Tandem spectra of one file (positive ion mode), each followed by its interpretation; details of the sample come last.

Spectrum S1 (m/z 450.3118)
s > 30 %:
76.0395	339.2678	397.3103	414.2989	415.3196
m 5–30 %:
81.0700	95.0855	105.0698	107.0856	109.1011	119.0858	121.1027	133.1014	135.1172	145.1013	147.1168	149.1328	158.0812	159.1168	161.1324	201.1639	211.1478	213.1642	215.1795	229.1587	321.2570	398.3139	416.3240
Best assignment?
Small ions: 161.1324 C12H17+, 159.1168 C12H15+, 149.1328 C11H17+, 147.1168 C11H15+, 145.1013 C11H13+, 135.1172 C10H15+, 133.1014 C10H13+, 119.0858 C9H11+, 109.1011 C8H13+, 107.0856 C8H11+, 105.0698 C8H9+, 95.0855 C7H11+, 81.0700 C6H9+, 76.0395 C2H6NO2+. Formula: undetermined. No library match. Eluted at 272 s.

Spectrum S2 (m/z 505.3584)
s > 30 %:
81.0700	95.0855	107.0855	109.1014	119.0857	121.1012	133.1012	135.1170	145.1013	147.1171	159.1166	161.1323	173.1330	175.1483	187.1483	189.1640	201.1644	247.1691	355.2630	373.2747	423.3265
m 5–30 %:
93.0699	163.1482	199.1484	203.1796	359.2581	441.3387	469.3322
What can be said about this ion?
Small ions: 173.1330 C13H17+, 163.1482 C12H19+, 161.1323 C12H17+, 159.1166 C12H15+, 147.1171 C11H15+, 145.1013 C11H13+, 135.1170 C10H15+, 133.1012 C10H13+, 121.1012 C9H13+, 119.0857 C9H11+, 109.1014 C8H13+, 107.0855 C8H11+, 95.0855 C7H11+, 93.0699 C7H9+, 81.0700 C6H9+. Formula: undetermined. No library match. Eluted at 273 s.

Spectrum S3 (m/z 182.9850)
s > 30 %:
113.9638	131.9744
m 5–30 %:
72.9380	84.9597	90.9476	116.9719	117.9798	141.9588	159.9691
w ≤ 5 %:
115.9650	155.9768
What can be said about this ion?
Reads as inorganic or metal-containing ion. Eluted at 275 s.

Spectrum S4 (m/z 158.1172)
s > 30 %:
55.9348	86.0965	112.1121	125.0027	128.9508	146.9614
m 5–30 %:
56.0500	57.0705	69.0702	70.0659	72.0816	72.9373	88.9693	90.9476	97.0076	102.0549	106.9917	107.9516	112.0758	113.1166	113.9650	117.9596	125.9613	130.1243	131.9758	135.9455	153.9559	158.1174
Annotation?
C8H16NO2+; most likely C8H15NO2 as [M+H]+. No structure assigned. Some main peaks are unassigned, so the spectrum may be mixed. Eluted at 276 s.

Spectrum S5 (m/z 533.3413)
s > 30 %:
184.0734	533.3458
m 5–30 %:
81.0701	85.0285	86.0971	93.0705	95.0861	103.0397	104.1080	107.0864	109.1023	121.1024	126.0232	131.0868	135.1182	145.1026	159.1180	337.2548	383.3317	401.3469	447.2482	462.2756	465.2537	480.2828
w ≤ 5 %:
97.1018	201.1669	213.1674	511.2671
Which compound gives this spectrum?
Small ions: 109.1023 C8H13+, 107.0864 C8H11+, 104.1080 C5H14NO+, 103.0397 C4H7O3+, 97.1018 C7H13+, 95.0861 C7H11+, 93.0705 C7H9+, 86.0971 C5H12N+, 85.0285 C4H5O2+, 81.0701 C6H9+. Possible markers: 104.1080 (choline). Formula: undetermined. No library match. Eluted at 276 s.

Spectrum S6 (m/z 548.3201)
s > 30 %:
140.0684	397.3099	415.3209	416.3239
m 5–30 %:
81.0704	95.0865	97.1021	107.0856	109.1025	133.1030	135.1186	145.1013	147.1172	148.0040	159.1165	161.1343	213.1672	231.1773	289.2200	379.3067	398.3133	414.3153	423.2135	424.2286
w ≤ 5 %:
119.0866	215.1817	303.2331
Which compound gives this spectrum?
Ion formula C27H50NO8S+; adduct and structure open. Eluted at 277 s.

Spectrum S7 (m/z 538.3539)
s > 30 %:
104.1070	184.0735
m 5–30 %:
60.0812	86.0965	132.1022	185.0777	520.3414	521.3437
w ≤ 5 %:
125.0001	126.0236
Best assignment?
Tentative composition C26H53NO8P+. This scan alone may not settle the call. Eluted at 277 s.
Peaks: m/z 60.0812 C3H10N+; m/z 86.0965 C5H12N+; m/z 104.1070 C5H14NO+; m/z 125.0001 C2H6O4P+; m/z 132.1022 C6H14NO2+; m/z 184.0735 C5H15NO4P+; m/z 520.3414 C26H51NO7P+

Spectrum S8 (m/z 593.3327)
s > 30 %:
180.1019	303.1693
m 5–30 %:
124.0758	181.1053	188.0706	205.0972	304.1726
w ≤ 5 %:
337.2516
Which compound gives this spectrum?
[M+H]+ of C33H44N4O6; best candidate, uncertain: Urobilinogen, CCC1=C(C)C(Cc2[nH]c(Cc3[nH]c(CC4NC(=O)C(C)=C4CC)c(C)c3CCC(=O)O)c(CCC(=O)O)c2C)NC1=O. Likely class: Tetrapyrroles and derivatives. Eluted at 277 s.
Peaks: m/z 124.0758 C7H10NO+; m/z 180.1019 C10H14NO2+; m/z 188.0706 C11H10NO2+; m/z 205.0972 C11H13N2O2+; m/z 303.1693 C17H23N2O3+; m/z 337.2516 C24H33O+
Possible structures for C33H44N4O6 [M+H]+ (probability): Urobilinogen, CCC1=C(C)C(Cc2[nH]c(Cc3[nH]c(CC4NC(=O)C(C)=C4CC)c(C)c3CCC(=O)O)c(CCC(=O)O)c2C)NC1=O 0.63; CCC1=C(C)C(Cc2[nH]c(Cc3[nH]c(CC4NC(=O)C(CC)=C4C)c(C)c3CCC(=O)O)c(CCC(=O)O)c2C)NC1=O 0.06; none of these 0.31

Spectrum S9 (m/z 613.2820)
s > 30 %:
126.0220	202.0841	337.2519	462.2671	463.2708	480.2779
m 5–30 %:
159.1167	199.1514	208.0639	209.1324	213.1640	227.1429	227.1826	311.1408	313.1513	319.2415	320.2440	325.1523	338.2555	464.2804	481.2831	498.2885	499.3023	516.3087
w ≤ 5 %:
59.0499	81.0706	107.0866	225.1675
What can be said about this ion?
[M+NH4]+ of C26H45NO10S2; a weak lead is 3-Sulfocholyltaurine, CC(CCC(=O)NCCS(=O)(=O)O)C1CCC2C3C(O)CC4CC(OS(=O)(=O)O)CCC4(C)C3CC(O)C12C or something close to it. Likely class: Steroids and steroid derivatives. Eluted at 278 s.
Peaks: m/z 59.0499 C3H7O+; m/z 81.0706 C6H9+; m/z 107.0866 C8H11+; m/z 126.0220 C2H8NO3S+; m/z 159.1167 C12H15+; m/z 199.1514 C12H23S+; m/z 208.0639 C7H14NO4S+; m/z 213.1640 C16H21+; m/z 225.1675 C14H25S+; m/z 227.1429 C16H19O+; m/z 227.1826 C14H27S+; m/z 462.2671 C22H40NO9+; m/z 498.2885 C23H48NO6S2+
Possible structures for C26H45NO10S2 [M+NH4]+ (probability): 3-Sulfocholyltaurine, CC(CCC(=O)NCCS(=O)(=O)O)C1CCC2C3C(O)CC4CC(OS(=O)(=O)O)CCC4(C)C3CC(O)C12C 0.28; CC(CCC(=O)NCCS(=O)(=O)O)C1CCC2C3C(OS(=O)(=O)O)CC4CC(O)CCC4(C)C3CC(O)C12C 0.14; CC(CCC(=O)NCCS(=O)(=O)O)C1CCC2C3C(O)CC4CC(O)CCC4(C)C3CC(OS(=O)(=O)O)C12C (in silico) 0.03; none of these 0.55

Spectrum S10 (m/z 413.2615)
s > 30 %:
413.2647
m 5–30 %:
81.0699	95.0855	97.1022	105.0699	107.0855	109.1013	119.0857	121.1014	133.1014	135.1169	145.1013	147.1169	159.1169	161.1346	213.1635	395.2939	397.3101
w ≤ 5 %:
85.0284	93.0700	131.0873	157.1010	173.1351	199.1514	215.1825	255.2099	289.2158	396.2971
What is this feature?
Small ions: 159.1169 C12H15+, 157.1010 C12H13+, 147.1169 C11H15+, 145.1013 C11H13+, 135.1169 C10H15+, 133.1014 C10H13+, 121.1014 C9H13+, 119.0857 C9H11+, 109.1013 C8H13+, 107.0855 C8H11+, 105.0699 C8H9+, 97.1022 C7H13+, 95.0855 C7H11+, 93.0700 C7H9+, 85.0284 C4H5O2+, 81.0699 C6H9+. Formula: undetermined. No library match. Eluted at 278 s.

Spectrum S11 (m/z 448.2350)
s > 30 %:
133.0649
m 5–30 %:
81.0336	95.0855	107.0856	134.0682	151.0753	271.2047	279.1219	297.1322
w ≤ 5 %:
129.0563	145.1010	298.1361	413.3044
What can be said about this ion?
C24H34NO7+; most likely C24H30O7 as [M+NH4]+. No structure assigned. Eluted at 279 s.
Peaks: m/z 81.0336 C5H5O+; m/z 95.0855 C7H11+; m/z 107.0856 C8H11+; m/z 133.0649 C9H9O+; m/z 145.1010 C11H13+; m/z 151.0753 C9H11O2+; m/z 271.2047 C19H27O+; m/z 279.1219 C15H19O5+; m/z 297.1322 C15H21O6+

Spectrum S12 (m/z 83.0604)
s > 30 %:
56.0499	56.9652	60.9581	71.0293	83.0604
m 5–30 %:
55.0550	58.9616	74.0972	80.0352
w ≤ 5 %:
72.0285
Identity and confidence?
Ion formula C4H7N2+; adduct and structure open. This scan alone may not settle the call. Eluted at 280 s.

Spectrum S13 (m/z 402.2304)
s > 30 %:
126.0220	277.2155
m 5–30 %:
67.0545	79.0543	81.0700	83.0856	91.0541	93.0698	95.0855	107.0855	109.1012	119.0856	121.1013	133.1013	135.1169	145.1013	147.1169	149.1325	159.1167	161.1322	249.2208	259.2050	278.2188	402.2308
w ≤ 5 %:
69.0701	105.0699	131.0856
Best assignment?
Tentatively the lipid FA 18:3;O amide of taurine (C20H35NO5S, [M+H]+). Eluted at 281 s.
Peaks: m/z 67.0545 C5H7+; m/z 69.0701 C5H9+; m/z 79.0543 C6H7+; m/z 81.0700 C6H9+; m/z 83.0856 C6H11+; m/z 91.0541 C7H7+; m/z 93.0698 C7H9+; m/z 95.0855 C7H11+; m/z 105.0699 C8H9+; m/z 107.0855 C8H11+; m/z 109.1012 C8H13+; m/z 119.0856 C9H11+; m/z 121.1013 C9H13+; m/z 126.0220 C2H8NO3S+; m/z 131.0856 C10H11+; m/z 133.1013 C10H13+; m/z 135.1169 C10H15+; m/z 145.1013 C11H13+; m/z 147.1169 C11H15+; m/z 149.1325 C11H17+; m/z 159.1167 C12H15+; m/z 161.1322 C12H17+; m/z 249.2208 C17H29O+; m/z 259.2050 C18H27O+; m/z 277.2155 C18H29O2+; m/z 402.2308 C20H36NO5S+ precursor

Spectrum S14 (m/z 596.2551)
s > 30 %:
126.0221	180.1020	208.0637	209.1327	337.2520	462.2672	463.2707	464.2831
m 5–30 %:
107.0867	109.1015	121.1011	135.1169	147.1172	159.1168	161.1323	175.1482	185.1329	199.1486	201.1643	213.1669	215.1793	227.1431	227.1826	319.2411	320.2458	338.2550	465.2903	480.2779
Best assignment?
[M+H]+ of C26H45NO10S2; a weak lead is 3-Sulfocholyltaurine, CC(CCC(=O)NCCS(=O)(=O)O)C1CCC2C3C(O)CC4CC(OS(=O)(=O)O)CCC4(C)C3CC(O)C12C or something close to it. Likely class: Steroids and steroid derivatives. Eluted at 282 s.
Peaks: m/z 109.1015 C8H13+; m/z 121.1011 C9H13+; m/z 126.0221 C2H8NO3S+; m/z 135.1169 C10H15+; m/z 147.1172 C11H15+; m/z 159.1168 C12H15+; m/z 161.1323 C12H17+; m/z 175.1482 C13H19+; m/z 180.1020 C10H14NO2+; m/z 185.1329 C14H17+; m/z 199.1486 C15H19+; m/z 201.1643 C15H21+; m/z 208.0637 C7H14NO4S+; m/z 209.1327 C16H17+; m/z 213.1669 C13H25S+; m/z 215.1793 C16H23+; m/z 227.1431 C16H19O+; m/z 227.1826 C14H27S+; m/z 319.2411 C24H31+; m/z 337.2520 C24H33O+; m/z 462.2672 C22H40NO9+; m/z 465.2903 C23H45O7S+
Possible structures for C26H45NO10S2 [M+H]+ (probability): 3-Sulfocholyltaurine, CC(CCC(=O)NCCS(=O)(=O)O)C1CCC2C3C(O)CC4CC(OS(=O)(=O)O)CCC4(C)C3CC(O)C12C 0.18; CC(CCC(=O)NCCS(=O)(=O)O)C1CCC2C3C(OS(=O)(=O)O)CC4CC(O)CCC4(C)C3CC(O)C12C 0.09; CC(CCC(=O)NCCS(=O)(=O)O)C1CCC2C3C(OS(=O)(=O)O)C(O)C4CC(O)CCC4(C)C3CCC12C 0.05; none of these 0.68

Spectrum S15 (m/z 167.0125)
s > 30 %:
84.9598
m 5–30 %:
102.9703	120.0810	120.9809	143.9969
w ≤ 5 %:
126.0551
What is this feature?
Reads as inorganic or metal-containing ion. Eluted at 283 s.

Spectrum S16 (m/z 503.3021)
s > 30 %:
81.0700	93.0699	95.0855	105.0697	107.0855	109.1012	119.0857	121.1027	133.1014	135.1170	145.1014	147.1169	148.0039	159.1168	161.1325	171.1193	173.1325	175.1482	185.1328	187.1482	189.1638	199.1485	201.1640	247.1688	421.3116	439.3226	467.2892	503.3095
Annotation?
Small ions: 173.1325 C13H17+, 161.1325 C12H17+, 159.1168 C12H15+, 147.1169 C11H15+, 145.1014 C11H13+, 135.1170 C10H15+, 133.1014 C10H13+, 119.0857 C9H11+, 109.1012 C8H13+, 107.0855 C8H11+, 105.0697 C8H9+, 95.0855 C7H11+, 93.0699 C7H9+, 81.0700 C6H9+. Formula candidates: C29H43O7+ (score 0.17, explains 90%). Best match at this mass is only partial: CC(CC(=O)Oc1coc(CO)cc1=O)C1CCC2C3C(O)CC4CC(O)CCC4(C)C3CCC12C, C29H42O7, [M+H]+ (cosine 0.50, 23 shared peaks). Eluted at 283 s.

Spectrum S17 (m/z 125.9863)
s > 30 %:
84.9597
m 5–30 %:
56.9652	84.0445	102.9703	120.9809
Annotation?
Reads as calcium adduct ion (CaC3H4NO2+). Eluted at 283 s.

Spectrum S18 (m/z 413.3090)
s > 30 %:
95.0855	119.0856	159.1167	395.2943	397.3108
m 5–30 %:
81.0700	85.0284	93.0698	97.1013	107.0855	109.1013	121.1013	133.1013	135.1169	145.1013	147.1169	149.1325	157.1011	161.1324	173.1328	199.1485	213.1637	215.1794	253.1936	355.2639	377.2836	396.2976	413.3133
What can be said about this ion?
Small ions: 173.1328 C13H17+, 161.1324 C12H17+, 159.1167 C12H15+, 157.1011 C12H13+, 149.1325 C11H17+, 147.1169 C11H15+, 145.1013 C11H13+, 135.1169 C10H15+, 133.1013 C10H13+, 121.1013 C9H13+, 119.0856 C9H11+, 109.1013 C8H13+, 107.0855 C8H11+, 97.1013 C7H13+, 95.0855 C7H11+, 93.0698 C7H9+, 85.0284 C4H5O2+, 81.0700 C6H9+. Formula: undetermined. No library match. Eluted at 283 s.

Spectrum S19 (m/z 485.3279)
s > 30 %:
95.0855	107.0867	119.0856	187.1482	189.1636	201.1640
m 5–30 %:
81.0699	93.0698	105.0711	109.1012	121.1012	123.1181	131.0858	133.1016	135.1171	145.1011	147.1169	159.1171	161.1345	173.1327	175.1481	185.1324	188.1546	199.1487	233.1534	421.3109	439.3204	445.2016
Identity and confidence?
C30H45O5+; most likely C30H44O5 as [M+H]+. No structure assigned. Likely class: Prenol lipids. Eluted at 285 s.
Peaks: m/z 81.0699 C6H9+; m/z 93.0698 C7H9+; m/z 95.0855 C7H11+; m/z 109.1012 C8H13+; m/z 119.0856 C9H11+; m/z 121.1012 C9H13+; m/z 131.0858 C10H11+; m/z 133.1016 C10H13+; m/z 135.1171 C10H15+; m/z 145.1011 C11H13+; m/z 147.1169 C11H15+; m/z 159.1171 C12H15+; m/z 173.1327 C13H17+; m/z 175.1481 C13H19+; m/z 185.1324 C14H17+; m/z 187.1482 C14H19+; m/z 188.1546 C14H20+•; m/z 189.1636 C14H21+; m/z 199.1487 C15H19+; m/z 201.1640 C15H21+; m/z 233.1534 C15H21O2+; m/z 421.3109 C29H41O2+; m/z 439.3204 C29H43O3+

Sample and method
Source: Mus musculus
Mass spectrometer: Q-Exactive
Preparation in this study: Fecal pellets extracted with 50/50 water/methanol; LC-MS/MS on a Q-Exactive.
Dose: 4 weeks
Cage: 12
Genotype: LDLR knockout
Material: feces
Time: collection 6
Treatment: room air control
Extract: 50/50 water/methanol
Latitude and longitude as deposited: 32.84 N, 117.26 W
Setting: On counter
Medium: high-fat diet
Study: Mouse Fecal Metabolites
Repository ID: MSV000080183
